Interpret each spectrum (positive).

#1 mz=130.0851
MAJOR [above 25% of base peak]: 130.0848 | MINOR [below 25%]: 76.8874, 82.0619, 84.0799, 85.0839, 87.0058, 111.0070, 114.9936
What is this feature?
Neutral losses: CH2O2 to 84.0799. Likely formula C6H11NO2 ([M+H]+, ion C6H12NO2+). This scan alone may not settle the call. Estimated probability 0.80. Elutes at 0.3 min.
Candidates for C6H11NO2 [M+H]+, with the chance of each: Pipecolic acid, O=C(O)C1CCCCN1 (0.14) | other (0.86)

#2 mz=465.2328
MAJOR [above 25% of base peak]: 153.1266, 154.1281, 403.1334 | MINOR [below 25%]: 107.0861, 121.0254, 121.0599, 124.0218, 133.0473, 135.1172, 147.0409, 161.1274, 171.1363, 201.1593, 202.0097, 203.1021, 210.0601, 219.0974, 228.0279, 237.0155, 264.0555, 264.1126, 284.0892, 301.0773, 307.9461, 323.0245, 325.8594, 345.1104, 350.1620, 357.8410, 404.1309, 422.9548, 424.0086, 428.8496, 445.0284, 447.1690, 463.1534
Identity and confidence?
Best ion formula, uncertain: C21H37O11+. Elutes at 2.0 min.

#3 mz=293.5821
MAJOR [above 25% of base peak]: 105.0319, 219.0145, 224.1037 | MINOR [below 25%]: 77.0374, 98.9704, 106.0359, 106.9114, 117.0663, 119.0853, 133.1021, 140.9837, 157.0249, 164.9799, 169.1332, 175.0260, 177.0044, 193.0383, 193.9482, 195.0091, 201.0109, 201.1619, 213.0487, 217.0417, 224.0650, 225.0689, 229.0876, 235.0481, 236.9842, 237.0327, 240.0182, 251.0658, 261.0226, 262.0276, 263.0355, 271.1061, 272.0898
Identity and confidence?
No annotation. Elutes at 3.1 min.

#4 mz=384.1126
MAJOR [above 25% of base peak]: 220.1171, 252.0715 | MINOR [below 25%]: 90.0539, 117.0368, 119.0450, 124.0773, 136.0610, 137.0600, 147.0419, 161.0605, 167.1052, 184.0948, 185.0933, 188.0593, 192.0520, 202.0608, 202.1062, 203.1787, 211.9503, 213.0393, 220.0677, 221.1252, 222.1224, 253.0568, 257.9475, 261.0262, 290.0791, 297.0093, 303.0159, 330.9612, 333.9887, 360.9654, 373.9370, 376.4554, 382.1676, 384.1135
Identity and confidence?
Likely S-N6-succinyladenosine, O=C(O)CC(Nc1ncnc2c1ncn2C1OC(CO)C(O)C1O)C(=O)O (C14H17N5O8, [M+H]+). Estimated probability 0.72. Elutes at 1.2 min.
Candidates for C14H17N5O8 [M+H]+, with the chance of each: S-N6-succinyladenosine, O=C(O)CC(Nc1ncnc2c1ncn2C1OC(CO)C(O)C1O)C(=O)O (0.72) | other (0.28)

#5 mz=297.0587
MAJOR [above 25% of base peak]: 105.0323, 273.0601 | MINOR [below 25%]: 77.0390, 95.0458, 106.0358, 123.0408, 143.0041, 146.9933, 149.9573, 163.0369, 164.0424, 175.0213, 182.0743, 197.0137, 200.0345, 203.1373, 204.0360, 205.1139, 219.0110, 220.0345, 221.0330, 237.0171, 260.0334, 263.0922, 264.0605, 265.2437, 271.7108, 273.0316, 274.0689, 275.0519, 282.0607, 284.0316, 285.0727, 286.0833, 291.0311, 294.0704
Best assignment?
Main product ions: 163.0369 C9H7O3+, 105.0323 C7H5O+. Best ion formula, uncertain: C13H13O8+. Estimated probability 0.61. Elutes at 1.6 min.

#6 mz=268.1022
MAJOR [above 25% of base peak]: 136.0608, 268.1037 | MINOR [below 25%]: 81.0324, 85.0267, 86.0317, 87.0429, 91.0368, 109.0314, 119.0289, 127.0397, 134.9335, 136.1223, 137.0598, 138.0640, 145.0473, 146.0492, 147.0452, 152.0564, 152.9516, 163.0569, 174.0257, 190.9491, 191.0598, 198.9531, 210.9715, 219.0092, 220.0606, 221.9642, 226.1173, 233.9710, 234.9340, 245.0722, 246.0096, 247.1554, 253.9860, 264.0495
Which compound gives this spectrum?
Tentatively Adenosine, Nc1ncnc2c1ncn2C1OC(CO)C(O)C1O (C10H13N5O4, [M+H]+). Estimated probability 0.50. Elutes at 0.5 min.
Candidates for C10H13N5O4 [M+H]+, with the chance of each: Adenosine, Nc1ncnc2c1ncn2C1OC(CO)C(O)C1O (0.50) | other (0.50)

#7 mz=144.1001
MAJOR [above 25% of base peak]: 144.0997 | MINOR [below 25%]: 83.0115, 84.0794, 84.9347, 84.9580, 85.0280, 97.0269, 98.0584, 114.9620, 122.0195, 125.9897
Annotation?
Neutral losses: C2H6O to 98.0584, C2H4O2 to 84.0794. Small ions: 85.0280 C4H5O2+, 84.0794 C5H10N+. Possible markers: 84.0794 (lysine or pipecolate immonium). Elutes at 0.6 min.

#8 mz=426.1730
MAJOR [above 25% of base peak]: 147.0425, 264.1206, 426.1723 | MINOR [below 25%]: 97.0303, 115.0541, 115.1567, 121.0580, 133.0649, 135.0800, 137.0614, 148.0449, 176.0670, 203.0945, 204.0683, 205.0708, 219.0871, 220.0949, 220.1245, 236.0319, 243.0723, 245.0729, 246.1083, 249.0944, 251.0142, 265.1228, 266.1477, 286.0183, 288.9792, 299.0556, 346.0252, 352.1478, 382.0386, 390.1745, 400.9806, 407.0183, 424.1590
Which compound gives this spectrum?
Neutral losses: C6H10O5 to 264.1206. Likely formula C20H27NO9 ([M+H]+, ion C20H28NO9+). This scan alone may not settle the call. Estimated probability 0.76. Elutes at 1.4 min.

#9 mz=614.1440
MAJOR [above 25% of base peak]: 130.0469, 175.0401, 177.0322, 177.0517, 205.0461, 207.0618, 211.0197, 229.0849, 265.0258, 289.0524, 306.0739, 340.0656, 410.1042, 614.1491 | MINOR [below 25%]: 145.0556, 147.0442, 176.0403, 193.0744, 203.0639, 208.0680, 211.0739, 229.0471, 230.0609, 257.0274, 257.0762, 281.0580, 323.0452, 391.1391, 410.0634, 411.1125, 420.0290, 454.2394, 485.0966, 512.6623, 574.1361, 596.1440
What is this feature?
Neutral losses: C5H7NO3 to 485.0966. Formula candidates: C22H29N3NaO16+ (96% of fragment height). Elutes at 2.3 min.

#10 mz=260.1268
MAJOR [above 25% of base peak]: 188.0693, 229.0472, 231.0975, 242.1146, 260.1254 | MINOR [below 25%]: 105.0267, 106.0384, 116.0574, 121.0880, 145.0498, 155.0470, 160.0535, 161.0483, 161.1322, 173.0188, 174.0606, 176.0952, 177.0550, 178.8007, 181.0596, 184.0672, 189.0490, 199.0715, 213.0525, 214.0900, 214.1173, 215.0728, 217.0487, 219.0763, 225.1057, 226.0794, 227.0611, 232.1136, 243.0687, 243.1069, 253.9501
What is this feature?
Neutral losses: H2O to 242.1146. Best ion formula, uncertain: C15H18NO3+. This scan alone may not settle the call. Elutes at 2.8 min.

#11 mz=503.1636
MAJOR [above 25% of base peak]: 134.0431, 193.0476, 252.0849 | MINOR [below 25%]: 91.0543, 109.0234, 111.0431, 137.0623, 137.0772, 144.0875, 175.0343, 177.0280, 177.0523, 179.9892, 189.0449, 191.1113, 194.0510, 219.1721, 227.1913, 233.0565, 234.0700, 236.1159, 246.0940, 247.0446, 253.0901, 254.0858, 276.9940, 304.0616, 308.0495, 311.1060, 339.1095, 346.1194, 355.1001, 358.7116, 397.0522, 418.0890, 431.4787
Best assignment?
Ion formula C24H27N2O10+; adduct and structure open. This scan alone may not settle the call. Estimated probability 0.96. Elutes at 1.7 min.

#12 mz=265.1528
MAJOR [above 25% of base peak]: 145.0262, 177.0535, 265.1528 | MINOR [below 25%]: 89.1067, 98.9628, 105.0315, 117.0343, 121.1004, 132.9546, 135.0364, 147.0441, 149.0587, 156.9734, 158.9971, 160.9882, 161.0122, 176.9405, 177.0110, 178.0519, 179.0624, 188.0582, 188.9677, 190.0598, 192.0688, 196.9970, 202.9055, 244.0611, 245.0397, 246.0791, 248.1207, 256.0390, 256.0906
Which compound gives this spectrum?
Main product ions: 177.0535 C10H9O3+, 147.0441 C9H7O2+, 145.0262 C9H5O2+. Tentatively Feruloylputrescine, COc1cc(C=CC(=O)NCCCCN)ccc1O (C14H20N2O3, [M+H]+). Estimated probability 0.60. Elutes at 1.5 min.
Candidates for C14H20N2O3 [M+H]+, with the chance of each: Feruloylputrescine, COc1cc(C=CC(=O)NCCCCN)ccc1O (0.60) | 4,4-diamino-1-(4-hydroxy-3-methoxyphenyl)hept-1-en-3-one, CCCC(N)(N)C(=O)C=Cc1ccc(O)c(OC)c1 (0.04) | other (0.36)

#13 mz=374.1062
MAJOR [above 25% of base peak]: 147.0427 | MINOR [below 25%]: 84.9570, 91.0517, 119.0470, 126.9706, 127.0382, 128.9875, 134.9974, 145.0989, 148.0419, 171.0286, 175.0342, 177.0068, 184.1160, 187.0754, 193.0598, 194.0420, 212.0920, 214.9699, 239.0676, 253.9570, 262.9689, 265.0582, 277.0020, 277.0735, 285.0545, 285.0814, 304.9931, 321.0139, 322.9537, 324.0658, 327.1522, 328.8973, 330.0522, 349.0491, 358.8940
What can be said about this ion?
Fragments: 147.0427 C9H7O2+, 127.0382 C6H7O3+, 119.0470 C8H7O+. [M+NH4]+ of C15H16O10; probably Coumaroyl + C6H9O8, O=C(C=Cc1ccc(O)cc1)OC(C(=O)O)C(O)C(O)C(O)C(=O)O or a near isomer. Estimated probability 0.71. Elutes at 1.1 min.
Candidates for C15H16O10 [M+NH4]+, with the chance of each: Coumaroyl + C6H9O8, O=C(C=Cc1ccc(O)cc1)OC(C(=O)O)C(O)C(O)C(O)C(=O)O (0.42) | O=C(C=Cc1ccc(OC(=O)C(O)CO)cc1)OOC(=O)C(O)CO (0.03) | other (0.55)

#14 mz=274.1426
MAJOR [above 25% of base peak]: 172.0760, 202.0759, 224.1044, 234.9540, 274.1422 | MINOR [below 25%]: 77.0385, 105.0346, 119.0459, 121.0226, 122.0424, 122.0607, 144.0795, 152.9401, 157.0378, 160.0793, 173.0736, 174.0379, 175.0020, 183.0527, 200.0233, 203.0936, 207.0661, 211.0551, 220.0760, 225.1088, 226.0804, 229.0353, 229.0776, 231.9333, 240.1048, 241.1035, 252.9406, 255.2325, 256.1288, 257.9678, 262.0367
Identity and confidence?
Neutral losses: H2O to 256.1288. Fragments: 256.1288 C16H18NO2+, 224.1044 C15H14NO+, 144.0795 C10H10N+, 77.0385 C6H5+. Best ion formula, uncertain: C16H20NO3+. Elutes at 2.5 min.

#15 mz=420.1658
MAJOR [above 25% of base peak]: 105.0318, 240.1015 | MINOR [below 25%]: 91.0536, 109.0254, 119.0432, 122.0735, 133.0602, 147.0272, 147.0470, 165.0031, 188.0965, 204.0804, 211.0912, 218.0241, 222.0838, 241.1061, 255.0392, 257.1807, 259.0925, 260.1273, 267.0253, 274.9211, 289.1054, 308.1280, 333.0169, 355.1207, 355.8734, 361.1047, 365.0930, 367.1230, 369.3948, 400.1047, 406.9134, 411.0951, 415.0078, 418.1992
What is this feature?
Neutral losses: C6H12O6 to 240.1015. Small ions: 91.0536 C7H7+. Elutes at 2.5 min.

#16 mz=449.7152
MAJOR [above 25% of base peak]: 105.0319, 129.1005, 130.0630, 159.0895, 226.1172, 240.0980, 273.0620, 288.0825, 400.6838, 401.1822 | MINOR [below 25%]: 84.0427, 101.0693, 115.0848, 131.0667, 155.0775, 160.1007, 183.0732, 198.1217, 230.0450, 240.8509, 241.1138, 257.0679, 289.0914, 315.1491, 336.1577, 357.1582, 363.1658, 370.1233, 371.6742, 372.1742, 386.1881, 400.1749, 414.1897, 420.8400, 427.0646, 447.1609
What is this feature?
Small ions: 115.0848 C5H11N2O+, 101.0693 C4H9N2O+. Elutes at 3.2 min.

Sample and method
Source: Citrus sinensis
Mass spectrometer: maXis 4G
Preparation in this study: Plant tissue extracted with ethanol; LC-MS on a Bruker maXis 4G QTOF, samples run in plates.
Genotype: rootstock: Sour Orange
Material: Budwood
Strain: Parson Brown
Health: Sick
Hlb disease rating: 3
Project: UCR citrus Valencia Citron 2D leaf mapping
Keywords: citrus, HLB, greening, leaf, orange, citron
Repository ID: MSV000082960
